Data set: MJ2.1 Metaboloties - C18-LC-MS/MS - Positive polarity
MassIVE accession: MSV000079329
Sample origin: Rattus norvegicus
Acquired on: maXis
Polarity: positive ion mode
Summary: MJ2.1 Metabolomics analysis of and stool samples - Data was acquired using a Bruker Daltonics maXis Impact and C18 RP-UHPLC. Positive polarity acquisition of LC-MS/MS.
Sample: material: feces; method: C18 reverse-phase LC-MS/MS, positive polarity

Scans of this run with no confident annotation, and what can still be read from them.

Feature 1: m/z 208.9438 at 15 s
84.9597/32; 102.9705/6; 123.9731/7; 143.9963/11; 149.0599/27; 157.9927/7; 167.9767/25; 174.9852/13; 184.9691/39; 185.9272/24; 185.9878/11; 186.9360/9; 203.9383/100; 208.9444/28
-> Reads as inorganic or metal-containing ion.

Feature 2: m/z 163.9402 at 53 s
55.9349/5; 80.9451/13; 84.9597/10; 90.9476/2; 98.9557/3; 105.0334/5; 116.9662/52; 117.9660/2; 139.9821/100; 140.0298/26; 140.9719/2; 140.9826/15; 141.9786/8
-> Reads as inorganic or metal-containing ion.

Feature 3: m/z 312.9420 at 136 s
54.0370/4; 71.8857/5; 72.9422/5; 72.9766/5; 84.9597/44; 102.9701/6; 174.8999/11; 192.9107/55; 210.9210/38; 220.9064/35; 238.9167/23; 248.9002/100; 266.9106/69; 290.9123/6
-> Reads as inorganic or metal-containing ion.

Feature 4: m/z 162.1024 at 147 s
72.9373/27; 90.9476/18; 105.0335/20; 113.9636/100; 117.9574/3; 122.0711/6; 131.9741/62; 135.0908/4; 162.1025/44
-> Best ion formula, uncertain: C9H12N3+. The call may need more than this one scan. Much of the strong signal is not assigned to this ion.

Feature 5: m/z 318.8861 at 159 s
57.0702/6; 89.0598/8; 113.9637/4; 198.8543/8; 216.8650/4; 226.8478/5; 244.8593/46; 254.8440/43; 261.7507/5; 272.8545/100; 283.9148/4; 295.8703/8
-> Reads as inorganic or metal-containing ion.

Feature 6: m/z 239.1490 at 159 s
57.0704/4; 75.0191/4; 83.0857/5 (C6H11+); 89.0598/100 (C4H9O2+); 90.9767/5; 95.0854/6 (C7H11+); 123.1165/5 (C9H15+); 133.0857/34 (C6H13O3+); 153.9606/4; 157.9737/4; 168.1384/20; 169.1424/6; 196.1702/15
-> Tentatively pentaethylene glycol, OCCOCCOCCOCCOCCO (C10H22O6, [M+H]+).
Ranked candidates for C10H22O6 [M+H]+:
pentaethylene glycol, OCCOCCOCCOCCOCCO: 70%
other: 30%

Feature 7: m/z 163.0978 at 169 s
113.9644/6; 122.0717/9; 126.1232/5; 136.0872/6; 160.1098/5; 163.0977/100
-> Ion formula C8H11N4+; adduct and structure open.

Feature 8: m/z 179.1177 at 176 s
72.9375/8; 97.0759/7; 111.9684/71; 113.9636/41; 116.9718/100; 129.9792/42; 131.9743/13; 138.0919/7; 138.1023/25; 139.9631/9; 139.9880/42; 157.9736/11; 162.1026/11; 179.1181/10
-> Unknown.

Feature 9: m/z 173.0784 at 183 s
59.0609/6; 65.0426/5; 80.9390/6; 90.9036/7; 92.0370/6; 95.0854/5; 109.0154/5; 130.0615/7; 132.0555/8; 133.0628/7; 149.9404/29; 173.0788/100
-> No annotation.

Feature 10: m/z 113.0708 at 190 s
55.0185/10 (C3H3O+ (C2H6N2 lost)); 59.0609/87 (C2H7N2+ (C3H2O lost)); 69.0449/5 (C3H5N2+ (C2H4O lost)); 70.0655/18 (C4H8N+ (HNCO lost)); 71.0606/9 (C3H7N2+ (C2H2O lost)); 72.0446/9 (C3H6NO+ (C2H3N lost)); 72.0811/39; 86.0598/6 (C4H8NO+ (HCN lost)); 89.0020/12; 96.0806/12; 98.0071/29; 113.0709/100 (C5H9N2O+ precursor)
-> Likely formula C5H8N2O ([M+H]+, ion C5H9N2O+).

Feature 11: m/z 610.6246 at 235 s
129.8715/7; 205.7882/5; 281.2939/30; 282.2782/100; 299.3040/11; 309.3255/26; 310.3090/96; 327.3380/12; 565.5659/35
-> Ranked ion formulas (unconfirmed): C38H80N3O2+ (score 0.81, explains 83%). The first would be C38H79N3O2 as [M+H]+. Under C38H80N3O2+: peaks explained: 565.5659 C36H73N2O2+, 327.3380 C20H43N2O+, 310.3090 C20H40NO+, 309.3255 C20H41N2+, 282.2782 C18H36NO+, 281.2939 C18H37N2+. Neutral losses: C2H7N to 565.5659.

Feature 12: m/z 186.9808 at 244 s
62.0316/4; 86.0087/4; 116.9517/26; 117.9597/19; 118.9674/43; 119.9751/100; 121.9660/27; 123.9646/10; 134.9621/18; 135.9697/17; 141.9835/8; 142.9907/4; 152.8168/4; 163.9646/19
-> Reads as inorganic or metal-containing ion.

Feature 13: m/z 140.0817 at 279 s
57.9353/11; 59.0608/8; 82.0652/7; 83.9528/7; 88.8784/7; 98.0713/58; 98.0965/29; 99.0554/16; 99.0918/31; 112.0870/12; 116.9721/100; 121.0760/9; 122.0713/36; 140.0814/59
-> Likely formula C6H9N3O ([M+H]+, ion C6H10N3O+).

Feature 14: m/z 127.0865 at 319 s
58.0656/8 (C3H8N+ (C3H3NO lost)); 59.0608/59 (C2H7N2+ (C4H4O lost)); 62.0306/6; 68.0499/13 (C4H6N+ (C2H5NO lost)); 69.0339/25 (C4H5O+ (C2H6N2 lost)); 70.0653/14 (C4H8N+ (C2H3NO lost)); 81.0447/10 (C4H5N2+ (C2H6O lost)); 85.0761/91 (C4H9N2+ (C2H2O lost)); 86.0601/26 (C4H8NO+ (C2H3N lost)); 97.9084/6; 99.0917/9 (C5H11N2+ (CO lost)); 111.0917/47; 127.0867/100 (C6H11N2O+ precursor)
-> Likely formula C6H10N2O ([M+H]+, ion C6H11N2O+).
Ranked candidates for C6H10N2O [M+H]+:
2,4-dimethyl-4,5-dihydro-1H-pyrimidin-6-one, CC1=NC(C)CC(=O)N1: 16%
2,5-dimethyl-4,5-dihydro-1H-pyrimidin-6-one, CC1=NCC(C)C(=O)N1: 7%
other: 77%

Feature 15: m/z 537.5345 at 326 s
138.1273/3; 244.8512/3; 253.9042/3; 281.2937/32; 282.2783/100 (C18H36NO+); 299.3043/17 (C18H39N2O+); 353.8005/3
-> [M+H]+ of C34H68N2O2; a weak lead is N-[2-(hexadecanoylamino)ethyl]hexadecanamide, CCCCCCCCCCCCCCCC(=O)NCCNC(=O)CCCCCCCCCCCCCCC or something close to it. Class: Fatty Acyls.
Ranked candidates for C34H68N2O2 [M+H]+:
N-[2-(hexadecanoylamino)ethyl]hexadecanamide, CCCCCCCCCCCCCCCC(=O)NCCNC(=O)CCCCCCCCCCCCCCC: 42%
2-hexyl-N-[2-(2-hexyldecanoylamino)ethyl]decanamide, CCCCCCCCC(CCCCCC)C(=O)NCCNC(=O)C(CCCCCC)CCCCCCCC: 4%
other: 54%
